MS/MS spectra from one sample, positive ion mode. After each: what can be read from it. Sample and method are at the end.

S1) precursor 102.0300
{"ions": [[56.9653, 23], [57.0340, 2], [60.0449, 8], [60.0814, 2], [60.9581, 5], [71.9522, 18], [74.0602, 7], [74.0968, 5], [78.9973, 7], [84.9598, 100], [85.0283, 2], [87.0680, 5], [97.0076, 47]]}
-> No annotation. Retention time: 0.2 min.

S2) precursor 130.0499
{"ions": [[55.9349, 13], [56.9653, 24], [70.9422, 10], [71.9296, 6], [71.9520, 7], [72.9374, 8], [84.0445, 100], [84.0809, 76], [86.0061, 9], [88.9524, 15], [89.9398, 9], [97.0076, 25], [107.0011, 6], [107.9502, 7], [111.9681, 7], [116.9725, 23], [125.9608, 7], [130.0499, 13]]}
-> The ion is C5H8NO3+. Much of the strong signal is not assigned to this ion. Retention time: 0.3 min.

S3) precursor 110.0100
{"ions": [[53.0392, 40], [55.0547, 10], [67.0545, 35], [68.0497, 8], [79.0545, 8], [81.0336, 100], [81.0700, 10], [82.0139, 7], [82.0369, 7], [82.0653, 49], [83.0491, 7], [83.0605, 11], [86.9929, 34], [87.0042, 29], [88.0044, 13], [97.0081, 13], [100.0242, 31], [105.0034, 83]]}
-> Unassigned. Retention time: 0.4 min.

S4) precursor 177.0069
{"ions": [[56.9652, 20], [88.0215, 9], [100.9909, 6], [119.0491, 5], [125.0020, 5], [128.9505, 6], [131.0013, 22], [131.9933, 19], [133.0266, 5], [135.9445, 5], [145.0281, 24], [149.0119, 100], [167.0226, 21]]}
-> Reads as calcium adduct ion (CaC4H9O5+). Retention time: 1.6 min.

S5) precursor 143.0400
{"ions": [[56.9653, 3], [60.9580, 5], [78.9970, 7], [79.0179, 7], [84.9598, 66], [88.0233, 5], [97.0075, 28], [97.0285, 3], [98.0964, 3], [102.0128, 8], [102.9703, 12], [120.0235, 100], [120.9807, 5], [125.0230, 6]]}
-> Not annotated. Retention time: 2.3 min.

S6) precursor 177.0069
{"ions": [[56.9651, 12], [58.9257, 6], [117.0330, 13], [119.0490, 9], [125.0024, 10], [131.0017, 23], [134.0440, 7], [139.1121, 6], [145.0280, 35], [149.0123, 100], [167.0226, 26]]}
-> Reads as metal adduct ion. Retention time: 2.6 min.

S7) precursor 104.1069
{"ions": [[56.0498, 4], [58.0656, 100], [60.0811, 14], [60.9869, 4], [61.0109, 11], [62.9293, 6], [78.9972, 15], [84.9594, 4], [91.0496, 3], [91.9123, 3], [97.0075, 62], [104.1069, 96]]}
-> Fragments: 60.0811 C3H10N+, 58.0656 C3H8N+, 56.0498 C3H6N+. Tentatively Choline, C[N+](C)(C)CCO or a related isomer (C5H14NO, [M]+). Likely class: Organonitrogen compounds. Retention time: 3.0 min.
Ranked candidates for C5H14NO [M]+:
  Choline, C[N+](C)(C)CCO 0.45
  something else 0.55

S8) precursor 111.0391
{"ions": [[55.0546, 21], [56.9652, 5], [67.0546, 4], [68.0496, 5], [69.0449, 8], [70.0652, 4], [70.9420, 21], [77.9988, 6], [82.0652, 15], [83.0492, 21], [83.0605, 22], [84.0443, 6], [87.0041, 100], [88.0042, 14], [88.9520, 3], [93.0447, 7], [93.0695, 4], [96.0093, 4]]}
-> Unknown. Retention time: 4.0 min.

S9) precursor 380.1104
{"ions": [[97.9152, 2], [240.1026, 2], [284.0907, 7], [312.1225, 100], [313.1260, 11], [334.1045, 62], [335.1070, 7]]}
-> Tentative composition C19H19NNaO6+. This ion alone may not settle the call. Retention time: 4.3 min.

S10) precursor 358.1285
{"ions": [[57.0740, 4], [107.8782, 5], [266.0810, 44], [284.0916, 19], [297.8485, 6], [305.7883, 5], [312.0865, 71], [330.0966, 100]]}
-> Likely formula C19H19NO6 ([M+H]+, ion C19H20NO6+). Retention time: 4.3 min.
Ranked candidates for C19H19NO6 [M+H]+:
  CCOC(=O)c1cn2c(cc1=O)-c1cc3c(cc1CC2)OCC(O)CO3 0.10
  something else 0.90

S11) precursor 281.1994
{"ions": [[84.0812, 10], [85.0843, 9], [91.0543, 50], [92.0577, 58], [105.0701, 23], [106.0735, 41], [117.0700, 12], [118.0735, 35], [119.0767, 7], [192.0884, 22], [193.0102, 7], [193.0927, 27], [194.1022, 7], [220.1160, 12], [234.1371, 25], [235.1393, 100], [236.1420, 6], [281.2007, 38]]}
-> By mass alone: 117.0700 C9H9+, 105.0701 C8H9+, 91.0543 C7H7+. Possible markers: 91.0543 (benzyl or tropylium). Retention time: 4.4 min.

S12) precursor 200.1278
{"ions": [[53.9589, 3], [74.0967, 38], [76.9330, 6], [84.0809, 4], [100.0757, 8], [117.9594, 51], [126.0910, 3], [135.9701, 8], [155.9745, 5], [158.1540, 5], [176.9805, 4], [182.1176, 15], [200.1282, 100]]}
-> Assigned ions: 182.1176 C10H16NO2+, 100.0757 C5H10NO+, 84.0809 C5H10N+, 74.0967 C4H12N+. The ion is C10H18NO3+. Retention time: 5.1 min.

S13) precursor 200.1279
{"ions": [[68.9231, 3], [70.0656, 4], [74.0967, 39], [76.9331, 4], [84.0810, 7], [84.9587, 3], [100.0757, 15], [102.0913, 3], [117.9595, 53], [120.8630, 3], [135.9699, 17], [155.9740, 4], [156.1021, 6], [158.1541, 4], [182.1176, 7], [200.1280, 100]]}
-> Peaks explained: 182.1176 C10H16NO2+, 100.0757 C5H10NO+, 74.0967 C4H12N+. The ion is C10H18NO3+. Retention time: 5.6 min.

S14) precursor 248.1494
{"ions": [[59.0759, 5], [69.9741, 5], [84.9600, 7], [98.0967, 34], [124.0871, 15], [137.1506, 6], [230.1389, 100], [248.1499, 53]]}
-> Ranked ion formulas (unconfirmed): C11H22NO5+ 0.92. If right, neutral C11H21NO5, [M+H]+. Under C11H22NO5+: fragments: 230.1389 C11H20NO4+, 98.0967 C6H12N+. Losses from the precursor: H2O to 230.1389. Retention time: 6.0 min.

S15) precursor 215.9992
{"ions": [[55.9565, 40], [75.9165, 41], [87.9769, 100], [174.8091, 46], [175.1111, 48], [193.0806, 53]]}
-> Reads as inorganic or metal-containing ion. Retention time: 11.7 min.

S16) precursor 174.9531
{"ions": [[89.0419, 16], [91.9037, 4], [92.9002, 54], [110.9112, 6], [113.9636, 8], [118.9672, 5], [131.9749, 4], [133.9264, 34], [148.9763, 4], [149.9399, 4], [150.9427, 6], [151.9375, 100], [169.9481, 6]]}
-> Reads as inorganic or metal-containing ion. Retention time: 12.2 min.

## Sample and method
Acquired on: Q Exactive
Method: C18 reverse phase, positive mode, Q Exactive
Run type: standard
Material: six sulfonamide standard mix
Dataset: ONR Primary - Stool
Accession: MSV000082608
